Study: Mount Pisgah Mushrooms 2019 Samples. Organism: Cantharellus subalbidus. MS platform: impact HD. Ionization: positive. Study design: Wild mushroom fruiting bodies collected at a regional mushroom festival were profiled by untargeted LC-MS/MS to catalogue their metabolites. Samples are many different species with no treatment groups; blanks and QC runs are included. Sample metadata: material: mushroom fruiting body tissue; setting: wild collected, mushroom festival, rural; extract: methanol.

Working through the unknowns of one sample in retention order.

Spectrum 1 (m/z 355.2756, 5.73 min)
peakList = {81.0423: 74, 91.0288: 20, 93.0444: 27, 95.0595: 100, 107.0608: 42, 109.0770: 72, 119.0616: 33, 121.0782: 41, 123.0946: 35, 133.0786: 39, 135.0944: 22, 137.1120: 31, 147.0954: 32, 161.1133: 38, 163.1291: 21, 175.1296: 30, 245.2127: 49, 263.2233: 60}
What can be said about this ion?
By mass alone: 107.0608 C6H7N2+, 95.0595 C5H7N2+, 93.0444 C5H5N2+.

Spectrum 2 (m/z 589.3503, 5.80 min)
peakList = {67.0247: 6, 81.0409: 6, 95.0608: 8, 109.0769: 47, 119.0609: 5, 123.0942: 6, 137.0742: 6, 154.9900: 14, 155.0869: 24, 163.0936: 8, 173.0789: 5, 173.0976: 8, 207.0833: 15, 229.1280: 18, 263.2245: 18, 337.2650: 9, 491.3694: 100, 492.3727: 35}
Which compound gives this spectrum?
Best ion formula, uncertain: C30H54O9P+. This ion alone may not settle the call.

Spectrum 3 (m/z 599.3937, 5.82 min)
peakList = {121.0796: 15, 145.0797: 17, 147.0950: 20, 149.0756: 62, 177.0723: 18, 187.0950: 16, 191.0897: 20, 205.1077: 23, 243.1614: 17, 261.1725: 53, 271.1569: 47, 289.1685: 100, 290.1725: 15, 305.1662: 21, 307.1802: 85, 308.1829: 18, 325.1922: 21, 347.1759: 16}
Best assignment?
No annotation.

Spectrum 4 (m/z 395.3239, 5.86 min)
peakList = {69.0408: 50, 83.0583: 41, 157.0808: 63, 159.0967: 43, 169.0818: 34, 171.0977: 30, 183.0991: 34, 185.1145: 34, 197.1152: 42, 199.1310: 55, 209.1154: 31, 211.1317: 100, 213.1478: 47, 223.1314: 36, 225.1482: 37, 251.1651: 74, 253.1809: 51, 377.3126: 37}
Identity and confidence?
Neutral losses: H2O to 377.3126.

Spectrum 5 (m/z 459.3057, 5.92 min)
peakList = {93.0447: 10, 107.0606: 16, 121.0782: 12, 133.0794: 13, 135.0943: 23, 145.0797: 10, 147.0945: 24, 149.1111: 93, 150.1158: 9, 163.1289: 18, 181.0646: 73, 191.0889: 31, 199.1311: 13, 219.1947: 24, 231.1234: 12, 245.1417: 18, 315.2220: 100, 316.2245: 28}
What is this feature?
By mass alone: 107.0606 C6H7N2+, 93.0447 C5H5N2+.

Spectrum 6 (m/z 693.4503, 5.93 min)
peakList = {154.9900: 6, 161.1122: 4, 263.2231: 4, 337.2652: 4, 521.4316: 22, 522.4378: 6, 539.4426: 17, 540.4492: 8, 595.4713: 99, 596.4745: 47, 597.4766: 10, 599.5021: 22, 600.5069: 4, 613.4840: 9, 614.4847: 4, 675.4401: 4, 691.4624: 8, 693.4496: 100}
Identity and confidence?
Neutral losses: H3PO4 to 595.4713. Best ion formula, uncertain: C39H66O8P+. This scan alone may not settle the call.

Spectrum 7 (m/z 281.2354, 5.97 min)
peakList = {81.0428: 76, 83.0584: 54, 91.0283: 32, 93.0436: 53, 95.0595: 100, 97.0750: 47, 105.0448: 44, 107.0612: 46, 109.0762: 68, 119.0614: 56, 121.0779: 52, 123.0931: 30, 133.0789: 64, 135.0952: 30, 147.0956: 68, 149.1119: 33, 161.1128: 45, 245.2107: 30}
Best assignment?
By mass alone: 109.0762 C6H9N2+.

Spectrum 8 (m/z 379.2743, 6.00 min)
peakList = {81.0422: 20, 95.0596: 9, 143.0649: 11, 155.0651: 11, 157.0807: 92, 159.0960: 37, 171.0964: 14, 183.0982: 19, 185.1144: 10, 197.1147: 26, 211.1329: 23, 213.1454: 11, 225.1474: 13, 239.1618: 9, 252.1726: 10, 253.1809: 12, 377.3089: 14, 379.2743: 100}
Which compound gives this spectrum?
By mass alone: 95.0596 C5H7N2+.

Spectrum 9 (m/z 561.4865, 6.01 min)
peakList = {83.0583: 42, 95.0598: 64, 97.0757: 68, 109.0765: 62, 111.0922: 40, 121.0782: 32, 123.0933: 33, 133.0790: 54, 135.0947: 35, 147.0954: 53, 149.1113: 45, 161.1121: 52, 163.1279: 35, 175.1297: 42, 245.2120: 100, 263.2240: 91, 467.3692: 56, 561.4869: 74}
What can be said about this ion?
By mass alone: 109.0765 C6H9N2+, 97.0757 C5H9N2+, 95.0598 C5H7N2+.

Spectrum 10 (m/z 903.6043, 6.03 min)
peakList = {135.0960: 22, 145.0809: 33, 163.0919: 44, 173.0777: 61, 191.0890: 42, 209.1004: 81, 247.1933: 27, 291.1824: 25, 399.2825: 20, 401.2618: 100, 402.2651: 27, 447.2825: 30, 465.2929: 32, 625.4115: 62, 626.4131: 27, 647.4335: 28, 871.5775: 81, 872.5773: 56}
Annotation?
Neutral losses: CH4O to 871.5775.

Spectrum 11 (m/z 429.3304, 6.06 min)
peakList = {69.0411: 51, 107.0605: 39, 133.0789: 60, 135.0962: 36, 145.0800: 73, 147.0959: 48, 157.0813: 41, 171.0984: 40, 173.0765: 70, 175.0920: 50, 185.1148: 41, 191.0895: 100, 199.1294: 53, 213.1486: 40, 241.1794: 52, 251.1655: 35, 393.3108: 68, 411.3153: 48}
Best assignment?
By mass alone: 107.0605 C6H7N2+.

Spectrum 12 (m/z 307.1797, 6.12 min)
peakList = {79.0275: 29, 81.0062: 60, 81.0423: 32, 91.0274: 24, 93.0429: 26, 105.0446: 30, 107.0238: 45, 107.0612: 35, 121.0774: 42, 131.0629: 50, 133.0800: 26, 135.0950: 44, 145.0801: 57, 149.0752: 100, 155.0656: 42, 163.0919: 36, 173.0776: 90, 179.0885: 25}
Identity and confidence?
By mass alone: 105.0446 C6H5N2+.

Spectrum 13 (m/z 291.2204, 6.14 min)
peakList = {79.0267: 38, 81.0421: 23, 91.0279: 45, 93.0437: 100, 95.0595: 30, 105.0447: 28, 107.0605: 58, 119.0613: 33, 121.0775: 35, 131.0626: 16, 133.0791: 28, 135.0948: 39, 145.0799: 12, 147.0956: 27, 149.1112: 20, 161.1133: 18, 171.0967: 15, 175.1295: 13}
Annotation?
Unassigned.

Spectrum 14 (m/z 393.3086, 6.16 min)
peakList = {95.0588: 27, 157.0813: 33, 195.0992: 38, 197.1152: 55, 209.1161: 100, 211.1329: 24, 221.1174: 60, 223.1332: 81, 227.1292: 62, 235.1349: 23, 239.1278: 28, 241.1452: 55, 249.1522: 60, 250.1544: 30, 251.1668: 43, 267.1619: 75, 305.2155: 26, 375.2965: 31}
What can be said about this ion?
Neutral losses: H2O to 375.2965.

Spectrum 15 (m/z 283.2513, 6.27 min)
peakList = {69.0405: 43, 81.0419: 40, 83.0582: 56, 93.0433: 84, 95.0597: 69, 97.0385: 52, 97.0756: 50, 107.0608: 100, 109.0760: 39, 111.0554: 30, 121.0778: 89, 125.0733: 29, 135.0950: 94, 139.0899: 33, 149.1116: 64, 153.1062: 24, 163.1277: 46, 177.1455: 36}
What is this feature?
By mass alone: 111.0554 C5H7N2O+.

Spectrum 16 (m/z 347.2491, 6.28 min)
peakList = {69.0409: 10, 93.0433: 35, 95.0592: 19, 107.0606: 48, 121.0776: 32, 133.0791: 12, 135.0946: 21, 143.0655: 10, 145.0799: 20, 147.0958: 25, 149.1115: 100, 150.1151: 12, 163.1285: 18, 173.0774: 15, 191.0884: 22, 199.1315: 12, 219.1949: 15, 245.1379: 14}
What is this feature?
By mass alone: 107.0606 C6H7N2+.

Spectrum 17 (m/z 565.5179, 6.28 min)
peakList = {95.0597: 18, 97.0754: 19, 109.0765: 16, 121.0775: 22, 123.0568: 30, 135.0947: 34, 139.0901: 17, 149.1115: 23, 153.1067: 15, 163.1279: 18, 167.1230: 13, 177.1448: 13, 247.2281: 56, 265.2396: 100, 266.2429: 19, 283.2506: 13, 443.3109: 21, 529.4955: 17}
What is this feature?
Neutral losses: 2 H2O to 529.4955. By mass alone: 109.0765 C6H9N2+, 97.0754 C5H9N2+, 95.0597 C5H7N2+.

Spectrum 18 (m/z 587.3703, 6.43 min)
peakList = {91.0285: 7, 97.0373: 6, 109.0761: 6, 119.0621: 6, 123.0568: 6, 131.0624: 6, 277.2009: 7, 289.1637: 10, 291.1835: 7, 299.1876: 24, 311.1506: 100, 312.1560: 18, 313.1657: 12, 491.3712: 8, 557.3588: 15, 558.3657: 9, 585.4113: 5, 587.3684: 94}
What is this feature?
Neutral losses: CH2O to 557.3588. By mass alone: 109.0761 C6H9N2+, 91.0285 C5H3N2+.

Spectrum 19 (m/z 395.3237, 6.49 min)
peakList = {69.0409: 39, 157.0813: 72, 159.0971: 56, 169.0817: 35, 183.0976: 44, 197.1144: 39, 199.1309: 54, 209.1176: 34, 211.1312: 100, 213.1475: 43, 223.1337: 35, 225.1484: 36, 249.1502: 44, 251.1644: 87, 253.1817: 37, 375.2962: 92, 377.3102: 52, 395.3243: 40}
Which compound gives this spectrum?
Not annotated.

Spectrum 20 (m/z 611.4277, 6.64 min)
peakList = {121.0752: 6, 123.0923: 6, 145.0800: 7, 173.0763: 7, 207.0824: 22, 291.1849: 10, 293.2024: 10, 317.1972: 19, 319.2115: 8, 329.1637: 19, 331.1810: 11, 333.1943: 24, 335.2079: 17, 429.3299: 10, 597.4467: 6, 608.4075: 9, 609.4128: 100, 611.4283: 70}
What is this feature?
By mass alone: 123.0923 C7H11N2+, 121.0752 C7H9N2+.

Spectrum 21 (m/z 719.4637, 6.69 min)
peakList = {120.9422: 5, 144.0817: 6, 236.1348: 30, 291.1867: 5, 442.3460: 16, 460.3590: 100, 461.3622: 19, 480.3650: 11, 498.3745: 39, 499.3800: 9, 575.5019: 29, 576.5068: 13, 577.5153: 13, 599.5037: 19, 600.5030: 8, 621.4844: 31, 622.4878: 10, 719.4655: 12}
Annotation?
Neutral losses: H3PO4 to 621.4844. Best ion formula, uncertain: C39H69NaO8P+. This scan alone may not settle the call.

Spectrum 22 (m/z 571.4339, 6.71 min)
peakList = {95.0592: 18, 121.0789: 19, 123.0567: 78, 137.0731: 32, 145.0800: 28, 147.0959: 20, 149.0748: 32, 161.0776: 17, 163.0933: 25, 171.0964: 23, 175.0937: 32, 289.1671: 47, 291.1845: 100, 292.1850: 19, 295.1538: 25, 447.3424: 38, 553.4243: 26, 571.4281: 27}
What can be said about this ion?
Neutral losses: H2O to 553.4243.

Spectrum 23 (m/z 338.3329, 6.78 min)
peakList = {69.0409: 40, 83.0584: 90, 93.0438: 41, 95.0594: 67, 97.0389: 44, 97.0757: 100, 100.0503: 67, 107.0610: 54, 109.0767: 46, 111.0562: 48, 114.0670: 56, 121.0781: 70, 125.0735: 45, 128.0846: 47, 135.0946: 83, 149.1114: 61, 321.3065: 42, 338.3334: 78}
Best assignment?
Neutral losses: NH3 to 321.3065. By mass alone: 109.0767 C6H9N2+, 100.0503 C3H6N3O+, 97.0757 C5H9N2+.

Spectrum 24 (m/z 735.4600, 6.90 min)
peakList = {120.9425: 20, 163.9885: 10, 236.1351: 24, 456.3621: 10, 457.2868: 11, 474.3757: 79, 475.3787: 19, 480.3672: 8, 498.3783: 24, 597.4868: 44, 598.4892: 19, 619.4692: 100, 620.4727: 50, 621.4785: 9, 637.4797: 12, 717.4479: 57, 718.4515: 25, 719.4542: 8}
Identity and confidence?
Neutral losses: H2O to 717.4479, H3PO4 to 637.4797. Best ion formula, uncertain: C39H69NaO9P+. This scan alone may not settle the call.

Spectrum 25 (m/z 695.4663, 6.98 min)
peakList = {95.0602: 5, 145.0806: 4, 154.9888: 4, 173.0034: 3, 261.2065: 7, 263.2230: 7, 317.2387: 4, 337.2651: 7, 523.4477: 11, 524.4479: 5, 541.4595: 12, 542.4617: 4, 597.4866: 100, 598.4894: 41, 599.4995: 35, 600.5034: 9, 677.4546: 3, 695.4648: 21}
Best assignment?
Neutral losses: H3PO4 to 597.4866. Best ion formula, uncertain: C39H68O8P+.
